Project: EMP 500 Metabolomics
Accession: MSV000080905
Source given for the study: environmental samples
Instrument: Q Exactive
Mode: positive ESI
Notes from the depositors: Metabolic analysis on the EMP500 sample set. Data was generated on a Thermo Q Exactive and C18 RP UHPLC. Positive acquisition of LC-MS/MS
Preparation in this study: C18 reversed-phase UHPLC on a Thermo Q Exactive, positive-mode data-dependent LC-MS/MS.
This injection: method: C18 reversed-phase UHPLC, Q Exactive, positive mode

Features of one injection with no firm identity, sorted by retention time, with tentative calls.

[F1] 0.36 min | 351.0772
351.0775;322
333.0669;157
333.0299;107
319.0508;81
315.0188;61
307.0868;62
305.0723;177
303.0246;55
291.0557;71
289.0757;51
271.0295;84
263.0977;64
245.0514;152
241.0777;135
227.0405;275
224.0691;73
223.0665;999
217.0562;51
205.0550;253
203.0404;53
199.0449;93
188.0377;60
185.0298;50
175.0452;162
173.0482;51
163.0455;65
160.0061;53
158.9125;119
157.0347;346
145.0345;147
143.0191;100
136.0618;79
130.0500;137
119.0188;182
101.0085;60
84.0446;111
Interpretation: Precursor loses H2O to 333.0669, CH2O2 to 305.0723, C6H8O6 to 175.0452. Low-mass fragments fit 136.0618 C5H6N5+, 130.0500 C5H8NO3+, 84.0446 C4H6NO+.

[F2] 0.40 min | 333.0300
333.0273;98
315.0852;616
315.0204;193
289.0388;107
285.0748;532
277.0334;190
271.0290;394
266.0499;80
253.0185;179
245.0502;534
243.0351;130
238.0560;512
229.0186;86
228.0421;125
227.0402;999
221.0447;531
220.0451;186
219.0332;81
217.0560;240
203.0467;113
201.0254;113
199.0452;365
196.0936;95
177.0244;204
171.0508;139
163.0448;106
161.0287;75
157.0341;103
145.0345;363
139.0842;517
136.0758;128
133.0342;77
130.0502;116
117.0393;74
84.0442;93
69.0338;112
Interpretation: Precursor loses H2O to 315.0204. Low-mass fragments fit 130.0502 C5H8NO3+, 84.0442 C4H6NO+, 69.0338 C4H5O+.

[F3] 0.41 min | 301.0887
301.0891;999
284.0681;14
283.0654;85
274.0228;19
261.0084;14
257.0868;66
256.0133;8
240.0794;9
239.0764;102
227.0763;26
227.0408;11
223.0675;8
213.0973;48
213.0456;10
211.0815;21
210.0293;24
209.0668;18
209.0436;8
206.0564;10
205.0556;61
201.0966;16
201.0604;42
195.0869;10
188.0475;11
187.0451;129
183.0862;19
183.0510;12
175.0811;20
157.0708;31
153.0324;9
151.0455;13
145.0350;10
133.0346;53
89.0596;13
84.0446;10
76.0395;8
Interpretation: Best ion formula, uncertain: C11H18NaO8+. This scan alone may not settle the call.

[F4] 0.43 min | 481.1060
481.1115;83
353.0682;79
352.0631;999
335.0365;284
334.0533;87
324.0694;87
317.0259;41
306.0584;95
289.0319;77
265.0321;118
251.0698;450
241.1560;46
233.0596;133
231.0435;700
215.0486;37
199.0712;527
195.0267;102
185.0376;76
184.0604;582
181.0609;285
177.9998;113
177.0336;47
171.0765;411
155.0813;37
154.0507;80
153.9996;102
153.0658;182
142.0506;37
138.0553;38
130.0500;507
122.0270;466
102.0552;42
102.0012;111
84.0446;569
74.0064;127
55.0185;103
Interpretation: Precursor loses C5H7NO3 to 352.0631. Low-mass fragments fit 171.0765 C7H11N2O3+, 154.0507 C7H8NO3+, 153.0658 C7H9N2O2+, 130.0500 C5H8NO3+, 84.0446 C4H6NO+, 55.0185 C3H3O+. Candidate ion formulas, none certain: C16H25N4O9S2+ (100% of fragment height); C24H21N2O7S+ (94% of fragment height).

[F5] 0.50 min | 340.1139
340.1141;999 = C14H18N3O7+ (precursor)
309.0912;87
308.0870;961 = C13H14N3O6+
296.1253;32
267.0800;42
266.0769;650 = C11H12N3O5+
264.0973;141 = C12H14N3O4+
246.0856;26
238.0821;190 = C10H12N3O4+
222.0875;440 = C10H12N3O3+
196.0712;32
194.0925;385 = C9H12N3O2+
178.0607;32
170.0923;162 = C7H12N3O2+
153.0657;31
152.0818;57 = C7H10N3O+
126.1027;71 = C6H12N3+
124.0868;151 = C6H10N3+
109.0760;152 = C6H9N2+
96.0681;126
62.0605;108 = C2H8NO+
Interpretation: Best ion formula, uncertain: C14H18N3O7+.

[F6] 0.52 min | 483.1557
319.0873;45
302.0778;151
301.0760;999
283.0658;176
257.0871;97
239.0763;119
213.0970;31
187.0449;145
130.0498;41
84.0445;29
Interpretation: Candidate ion formulas, none certain: C23H28N2NaO6S+ (97% of fragment height).

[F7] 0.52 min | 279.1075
244.0895;48
243.0861;923 = C11H15O6+
228.0356;51
225.0757;342 = C11H13O5+
223.0299;56
215.0915;200 = C10H15O5+
213.0757;50 = C10H13O5+
205.0194;202
198.0840;37
197.0807;655 = C10H13O4+
195.0652;61 = C10H11O4+
187.0600;175 = C8H11O5+
187.0090;77
179.0702;43 = C10H11O3+
169.0495;725 = C8H9O4+
167.0702;78 = C9H11O3+
159.0652;44 = C7H11O4+
153.0546;42 = C8H9O3+
151.0390;225 = C8H7O3+
150.0583;153
142.0579;30
141.0546;999 = C7H9O3+
133.0318;103
130.0498;30
124.0473;34
123.0440;823 = C7H7O2+
113.0596;134 = C6H9O2+
104.0528;115
103.0389;117 = C4H7O3+
95.0491;311 = C6H7O+
84.0444;68
81.0336;312 = C5H5O+
75.0443;42 = C3H7O2+
67.0546;45 = C5H7+
57.0339;105 = C3H5O+
56.0500;36
Interpretation: C11H19O8+; most likely C11H18O8 as [M+H]+. No structure assigned.

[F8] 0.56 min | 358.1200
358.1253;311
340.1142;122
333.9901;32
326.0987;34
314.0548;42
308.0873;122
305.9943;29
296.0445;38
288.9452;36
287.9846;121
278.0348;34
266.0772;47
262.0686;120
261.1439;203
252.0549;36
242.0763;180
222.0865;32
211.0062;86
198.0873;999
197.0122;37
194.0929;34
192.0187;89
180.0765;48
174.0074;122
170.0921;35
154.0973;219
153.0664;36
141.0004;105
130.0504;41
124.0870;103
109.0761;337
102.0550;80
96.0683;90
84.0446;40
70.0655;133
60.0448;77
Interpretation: Low-mass fragments fit 154.0973 C7H12N3O+, 124.0870 C6H10N3+, 109.0761 C6H9N2+, 102.0550 C4H8NO2+, 70.0655 C4H8N+, 60.0448 C2H6NO+.
